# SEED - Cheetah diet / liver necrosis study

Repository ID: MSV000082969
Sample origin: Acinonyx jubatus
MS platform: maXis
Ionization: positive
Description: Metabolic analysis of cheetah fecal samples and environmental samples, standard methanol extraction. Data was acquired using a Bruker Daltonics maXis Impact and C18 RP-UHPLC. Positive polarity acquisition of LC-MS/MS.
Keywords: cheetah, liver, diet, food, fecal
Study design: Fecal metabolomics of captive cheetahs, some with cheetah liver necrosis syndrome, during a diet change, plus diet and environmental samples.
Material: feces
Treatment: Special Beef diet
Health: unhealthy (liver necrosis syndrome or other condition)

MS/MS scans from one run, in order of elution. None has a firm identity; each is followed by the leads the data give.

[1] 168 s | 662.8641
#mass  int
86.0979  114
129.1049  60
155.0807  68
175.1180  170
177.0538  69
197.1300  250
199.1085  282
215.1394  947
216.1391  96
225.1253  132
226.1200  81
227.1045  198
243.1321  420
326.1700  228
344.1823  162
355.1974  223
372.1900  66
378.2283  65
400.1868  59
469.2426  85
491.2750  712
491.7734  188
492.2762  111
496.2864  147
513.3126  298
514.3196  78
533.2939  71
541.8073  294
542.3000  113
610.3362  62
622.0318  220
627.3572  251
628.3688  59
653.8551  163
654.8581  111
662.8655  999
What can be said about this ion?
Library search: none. Formula: undetermined.

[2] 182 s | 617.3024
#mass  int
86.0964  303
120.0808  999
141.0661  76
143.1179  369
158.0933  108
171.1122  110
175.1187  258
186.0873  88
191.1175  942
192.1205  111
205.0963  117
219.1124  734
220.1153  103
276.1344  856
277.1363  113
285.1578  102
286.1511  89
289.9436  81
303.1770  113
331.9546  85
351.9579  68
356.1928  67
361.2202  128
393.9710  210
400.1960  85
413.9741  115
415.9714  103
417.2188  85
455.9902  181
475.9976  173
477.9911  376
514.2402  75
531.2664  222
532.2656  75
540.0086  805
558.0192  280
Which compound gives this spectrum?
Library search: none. Formula: undetermined. Small ions: 143.1179 C7H15N2O+, 120.0808 C8H10N+, 86.0964 C5H12N+. Commonly read as 120.0808 (phenylalanine immonium), 86.0964 (leucine or isoleucine immonium), though other structures fit.

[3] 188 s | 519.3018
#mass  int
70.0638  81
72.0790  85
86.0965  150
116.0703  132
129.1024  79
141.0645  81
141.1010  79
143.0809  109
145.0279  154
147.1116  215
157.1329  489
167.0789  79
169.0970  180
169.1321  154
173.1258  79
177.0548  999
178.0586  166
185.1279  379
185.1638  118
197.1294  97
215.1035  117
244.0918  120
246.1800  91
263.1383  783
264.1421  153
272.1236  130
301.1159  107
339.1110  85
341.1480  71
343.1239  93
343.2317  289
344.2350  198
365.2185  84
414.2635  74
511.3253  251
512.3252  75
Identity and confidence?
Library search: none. Formula: undetermined. Small ions: 147.1116 C6H15N2O2+, 143.0809 C6H11N2O2+, 129.1024 C6H13N2O+, 116.0703 C5H10NO2+, 86.0965 C5H12N+. Commonly read as 86.0965 (leucine or isoleucine immonium), though other structures fit.

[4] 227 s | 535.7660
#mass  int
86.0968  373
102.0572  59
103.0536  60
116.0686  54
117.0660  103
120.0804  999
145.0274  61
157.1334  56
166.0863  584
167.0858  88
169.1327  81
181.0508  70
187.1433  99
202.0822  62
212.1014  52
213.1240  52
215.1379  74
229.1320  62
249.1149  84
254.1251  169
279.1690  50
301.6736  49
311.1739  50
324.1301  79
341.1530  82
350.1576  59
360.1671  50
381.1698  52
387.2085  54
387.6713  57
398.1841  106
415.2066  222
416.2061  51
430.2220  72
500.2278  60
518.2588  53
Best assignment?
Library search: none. Formula: undetermined. Small ions: 157.1334 C8H17N2O+, 120.0804 C8H10N+, 103.0536 C8H7+, 86.0968 C5H12N+. Commonly read as 120.0804 (phenylalanine immonium), 86.0968 (leucine or isoleucine immonium), though other structures fit.

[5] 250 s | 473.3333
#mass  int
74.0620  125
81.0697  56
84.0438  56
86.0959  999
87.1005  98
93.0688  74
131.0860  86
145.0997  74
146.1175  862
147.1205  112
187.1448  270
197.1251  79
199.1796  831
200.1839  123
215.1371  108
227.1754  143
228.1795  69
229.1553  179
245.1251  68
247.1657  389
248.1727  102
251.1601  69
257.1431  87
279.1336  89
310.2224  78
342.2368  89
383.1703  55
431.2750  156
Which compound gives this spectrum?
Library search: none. Formula: undetermined. Small ions: 146.1175 C7H16NO2+, 131.0860 C10H11+, 93.0688 C7H9+, 86.0959 C5H12N+, 84.0438 C4H6NO+, 81.0697 C6H9+. Commonly read as 86.0959 (leucine or isoleucine immonium), though other structures fit.

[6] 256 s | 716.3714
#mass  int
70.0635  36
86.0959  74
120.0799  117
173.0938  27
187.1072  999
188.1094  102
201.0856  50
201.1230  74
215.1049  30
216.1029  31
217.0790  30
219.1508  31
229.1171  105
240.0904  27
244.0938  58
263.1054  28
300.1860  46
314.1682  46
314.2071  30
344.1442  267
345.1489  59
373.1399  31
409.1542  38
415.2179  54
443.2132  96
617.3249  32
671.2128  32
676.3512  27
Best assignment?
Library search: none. Formula: undetermined. Small ions: 120.0799 C8H10N+, 86.0959 C5H12N+.

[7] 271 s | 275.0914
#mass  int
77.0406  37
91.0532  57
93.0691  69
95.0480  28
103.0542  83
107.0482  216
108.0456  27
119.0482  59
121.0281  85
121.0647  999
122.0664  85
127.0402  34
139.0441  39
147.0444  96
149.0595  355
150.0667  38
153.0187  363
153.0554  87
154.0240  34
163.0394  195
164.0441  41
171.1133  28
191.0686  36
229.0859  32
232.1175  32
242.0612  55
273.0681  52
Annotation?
[M+H]+ of C15H14O5; best candidate, uncertain: 6'-Hydroxy-O-desmethylangolensin, CC(C(=O)c1c(O)cc(O)cc1O)c1ccc(O)cc1. Class: Stilbenes. (p = 0.65).
Chance of each structure for C15H14O5 [M+H]+: 6'-Hydroxy-O-desmethylangolensin, CC(C(=O)c1c(O)cc(O)cc1O)c1ccc(O)cc1, p=0.65; 5'-Hydroxy-O-desmethylangolensin, CC(C(=O)c1cc(O)c(O)cc1O)c1ccc(O)cc1, p=0.06; none of these, p=0.29
Peaks: m/z 163.0394 C9H7O3+; m/z 153.0187 C7H5O4+; m/z 149.0595 C9H9O2+; m/z 147.0444 C9H7O2+; m/z 121.0647 C8H9O+; m/z 121.0281 C7H5O2+; m/z 119.0482 C8H7O+; m/z 107.0482 C7H7O+; m/z 103.0542 C8H7+; m/z 93.0691 C7H9+; m/z 91.0532 C7H7+

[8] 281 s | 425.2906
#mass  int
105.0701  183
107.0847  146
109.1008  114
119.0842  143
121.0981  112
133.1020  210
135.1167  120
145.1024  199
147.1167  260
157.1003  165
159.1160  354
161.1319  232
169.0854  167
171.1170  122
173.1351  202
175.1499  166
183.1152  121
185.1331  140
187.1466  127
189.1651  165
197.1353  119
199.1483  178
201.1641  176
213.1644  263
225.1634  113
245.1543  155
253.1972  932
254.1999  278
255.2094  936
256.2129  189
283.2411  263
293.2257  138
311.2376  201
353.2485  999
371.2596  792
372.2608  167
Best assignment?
Likely formula C24H40O6 ([M+H]+, ion C24H41O6+).

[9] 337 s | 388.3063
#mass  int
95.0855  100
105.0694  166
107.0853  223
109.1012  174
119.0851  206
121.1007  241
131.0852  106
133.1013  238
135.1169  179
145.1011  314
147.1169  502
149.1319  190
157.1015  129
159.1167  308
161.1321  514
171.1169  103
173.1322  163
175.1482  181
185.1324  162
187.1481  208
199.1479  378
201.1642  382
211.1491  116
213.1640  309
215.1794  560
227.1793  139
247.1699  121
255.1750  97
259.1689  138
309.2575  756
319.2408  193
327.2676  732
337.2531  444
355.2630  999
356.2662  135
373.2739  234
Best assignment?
Ion formula C21H42NO5+; adduct and structure open. This ion alone may not settle the call. (p = 0.90).
Peaks: m/z 213.1640 C16H21+; m/z 201.1642 C15H21+; m/z 199.1479 C15H19+; m/z 187.1481 C14H19+; m/z 185.1324 C14H17+; m/z 175.1482 C13H19+; m/z 173.1322 C13H17+; m/z 171.1169 C13H15+; m/z 161.1321 C12H17+; m/z 159.1167 C12H15+; m/z 157.1015 C12H13+; m/z 149.1319 C11H17+; m/z 147.1169 C11H15+; m/z 145.1011 C11H13+; m/z 135.1169 C10H15+; m/z 133.1013 C10H13+; m/z 131.0852 C10H11+; m/z 121.1007 C9H13+; m/z 119.0851 C9H11+; m/z 109.1012 C8H13+; m/z 107.0853 C8H11+; m/z 105.0694 C8H9+; m/z 95.0855 C7H11+
